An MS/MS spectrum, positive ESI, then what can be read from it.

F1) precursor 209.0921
209.092|100 precursor
191.082|17
181.098|16 C9H13N2O2+ loss of CO
163.087|12 C9H11N2O+ loss of CH2O2
70.065|9 C4H8N+
84.081|7 C5H10N+
191.071|7
86.060|5 C4H8NO+
87.064|5
81.034|5 C5H5O+
179.119|4
192.066|4 C10H10NO3+ loss of NH3
164.071|4 C9H10NO2+ loss of CH3NO
121.065|4 C8H9O+ loss of C2H4N2O2
96.081|4 C6H10N+
150.055|4 C8H8NO2+ loss of C2H5NO
191.118|4
110.071|3
191.091|3
164.107|3
163.059|3
148.113|3
Ion C10H13N2O3+, likely [M+H]+ of C10H12N2O3; structure open. A better scan would help confirm this. CE 30.

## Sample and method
Acquired on: Thermo Orbitrap Exploris 480
Preparation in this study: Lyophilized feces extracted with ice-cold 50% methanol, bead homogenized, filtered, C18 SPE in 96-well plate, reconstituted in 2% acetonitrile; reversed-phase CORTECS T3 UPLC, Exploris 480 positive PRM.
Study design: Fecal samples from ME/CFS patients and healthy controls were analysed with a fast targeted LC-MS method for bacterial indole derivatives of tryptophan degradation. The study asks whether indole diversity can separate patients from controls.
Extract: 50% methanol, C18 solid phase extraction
Material: feces
Clinical group: healthy control
Sample: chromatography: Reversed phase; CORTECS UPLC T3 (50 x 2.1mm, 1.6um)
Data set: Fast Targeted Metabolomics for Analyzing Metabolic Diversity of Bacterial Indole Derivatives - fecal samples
